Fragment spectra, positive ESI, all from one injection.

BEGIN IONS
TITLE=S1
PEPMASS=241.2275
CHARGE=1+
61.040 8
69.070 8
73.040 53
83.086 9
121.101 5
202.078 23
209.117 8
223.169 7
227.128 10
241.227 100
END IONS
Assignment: Ion C14H29N2O+, likely [M+H]+ of C14H28N2O; structure open. This scan alone may not settle the call. tR 487 s.
Fragment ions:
69.070 = C5H9+ (C9H20N2O lost)
73.040 = C2H5N2O+ (C12H24 lost)
83.086 = C6H11+ (C8H18N2O lost)
121.101 = C9H13+ (C5H16N2O lost)
241.227 = C14H29N2O+ (precursor)
Candidates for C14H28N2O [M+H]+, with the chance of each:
4-undecylimidazolidin-2-one, CCCCCCCCCCCC1CNC(=O)N1, p=0.07
5,5-dipentyl-1,3-diazinan-2-one, CCCCCC1(CCCCC)CNC(=O)NC1, p=0.06
4,5,6-tri(propan-2-yl)-1,3-diazepan-2-one, CC(C)C1CNC(=O)NC(C(C)C)C1C(C)C, p=0.03
CCCCCC1(CCCCC)CCNC(=O)N1 (in silico), p=0.03
none of these, p=0.81

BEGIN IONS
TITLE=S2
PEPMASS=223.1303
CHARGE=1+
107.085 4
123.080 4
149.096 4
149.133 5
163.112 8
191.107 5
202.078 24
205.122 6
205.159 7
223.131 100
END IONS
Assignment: Composition C11H20NaO3+; not identified further. Another ion of the same compound would help confirm this. tR 487 s.

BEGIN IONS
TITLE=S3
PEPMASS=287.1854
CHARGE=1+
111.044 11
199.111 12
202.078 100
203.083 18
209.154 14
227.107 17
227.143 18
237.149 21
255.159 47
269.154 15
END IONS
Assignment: Composition C15H27O5+; not identified further. Another ion of the same compound would help confirm this. tR 487 s.

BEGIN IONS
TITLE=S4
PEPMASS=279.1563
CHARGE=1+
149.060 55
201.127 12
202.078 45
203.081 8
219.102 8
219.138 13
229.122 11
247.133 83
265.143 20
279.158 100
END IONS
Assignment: No confident match or formula. tR 487 s.

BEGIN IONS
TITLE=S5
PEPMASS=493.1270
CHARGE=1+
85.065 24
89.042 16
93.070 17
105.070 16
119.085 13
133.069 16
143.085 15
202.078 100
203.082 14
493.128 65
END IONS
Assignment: Tentative formulas, best first: C22H25N2O9S+ (score 0.14, explains 90%). Small ions: 143.085 C11H11+, 119.085 C9H11+, 105.070 C8H9+, 93.070 C7H9+, 85.065 C5H9O+. tR 488 s.

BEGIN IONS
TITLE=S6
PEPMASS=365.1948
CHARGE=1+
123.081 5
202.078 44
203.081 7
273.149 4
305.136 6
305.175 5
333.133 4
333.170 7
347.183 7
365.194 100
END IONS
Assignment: Likely metal adduct ion. tR 490 s.

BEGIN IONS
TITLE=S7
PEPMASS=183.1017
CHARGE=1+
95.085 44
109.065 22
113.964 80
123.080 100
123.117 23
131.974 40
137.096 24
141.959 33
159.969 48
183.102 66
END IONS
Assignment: Ion C10H15O3+, likely [M+H]+ of C10H14O3; structure open. This scan alone may not settle the call. tR 490 s.
Fragment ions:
95.085 = C7H11+ (C3H4O3 lost)
109.065 = C7H9O+ (C3H6O2 lost)
137.096 = C9H13O+ (CH2O2 lost)
183.102 = C10H15O3+ (precursor)

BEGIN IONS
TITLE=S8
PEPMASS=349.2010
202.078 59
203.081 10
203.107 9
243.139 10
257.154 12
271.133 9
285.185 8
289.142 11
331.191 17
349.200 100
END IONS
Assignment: Ion C20H29O5+, likely [M+H]+ of C20H28O5; structure open. tR 491 s.
Fragment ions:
203.107 = C13H15O2+ (C7H14O3 lost)
243.139 = C16H19O2+ (C4H10O3 lost)
257.154 = C17H21O2+ (C3H8O3 lost)
271.133 = C17H19O3+ (C3H10O2 lost)
285.185 = C19H25O2+ (CH2O2 + H2O lost)
331.191 = C20H27O4+ (H2O lost)
349.200 = C20H29O5+ (precursor)

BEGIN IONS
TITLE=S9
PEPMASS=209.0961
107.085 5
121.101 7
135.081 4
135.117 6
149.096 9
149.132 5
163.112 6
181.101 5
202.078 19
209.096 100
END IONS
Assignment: Ion formula probably C15H13O+. tR 492 s.

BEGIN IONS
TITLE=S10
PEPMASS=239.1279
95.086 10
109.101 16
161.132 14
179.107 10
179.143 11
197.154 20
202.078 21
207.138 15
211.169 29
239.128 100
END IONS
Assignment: Ion formula probably C13H19O4+. tR 492 s.
Fragment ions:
95.086 = C7H11+ (C6H8O4 lost)
109.101 = C8H13+ (C5H6O4 lost)
161.132 = C12H17+ (CH2O4 lost)
179.107 = C11H15O2+ (C2H4O2 lost)
239.128 = C13H19O4+ (precursor)

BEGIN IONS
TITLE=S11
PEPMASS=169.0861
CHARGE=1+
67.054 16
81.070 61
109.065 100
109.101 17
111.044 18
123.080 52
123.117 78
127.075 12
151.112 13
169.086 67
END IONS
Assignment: Ion C9H13O3+, likely [M+H]+ of C9H12O3; structure open. tR 492 s.
Fragment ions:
67.054 = C5H7+ (C4H6O3 lost)
81.070 = C6H9+ (C3H4O3 lost)
109.065 = C7H9O+ (C2H4O2 lost)
111.044 = C6H7O2+ (C3H6O lost)
127.075 = C7H11O2+ (C2H2O lost)
169.086 = C9H13O3+ (precursor)

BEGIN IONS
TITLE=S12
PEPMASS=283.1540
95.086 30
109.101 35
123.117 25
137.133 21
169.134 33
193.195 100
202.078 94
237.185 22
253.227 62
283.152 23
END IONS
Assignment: Ion formula probably C15H23O5+. tR 493 s.

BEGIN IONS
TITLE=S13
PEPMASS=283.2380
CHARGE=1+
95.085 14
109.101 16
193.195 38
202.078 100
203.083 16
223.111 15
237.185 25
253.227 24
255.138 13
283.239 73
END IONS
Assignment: Losses from the precursor: CH2O to 253.227. Small ions: 109.101 C8H13+, 95.085 C7H11+. tR 494 s.

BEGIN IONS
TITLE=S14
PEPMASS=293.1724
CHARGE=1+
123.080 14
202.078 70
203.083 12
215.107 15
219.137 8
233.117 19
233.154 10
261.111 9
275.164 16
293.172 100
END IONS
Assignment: Composition C15H26NaO4+; not identified further. Another ion of the same compound would help confirm this. tR 494 s.

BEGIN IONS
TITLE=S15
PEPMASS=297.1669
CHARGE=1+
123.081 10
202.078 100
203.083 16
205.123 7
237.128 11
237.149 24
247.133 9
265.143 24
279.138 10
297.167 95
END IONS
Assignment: Likely calcium adduct ion: CaC14H29N2S+. tR 496 s.

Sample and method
Listed for the study as a whole: Synechococcus, environmental samples
Acquired on: Orbitrap Exploris 480
Study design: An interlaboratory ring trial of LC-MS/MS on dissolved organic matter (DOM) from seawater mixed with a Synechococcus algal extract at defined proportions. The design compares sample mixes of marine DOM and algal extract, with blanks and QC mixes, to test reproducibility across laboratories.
Material: marine DOM extract only
Method: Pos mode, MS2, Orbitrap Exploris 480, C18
Project: DOM Interlab Ring Trial LCMS - Lab 26
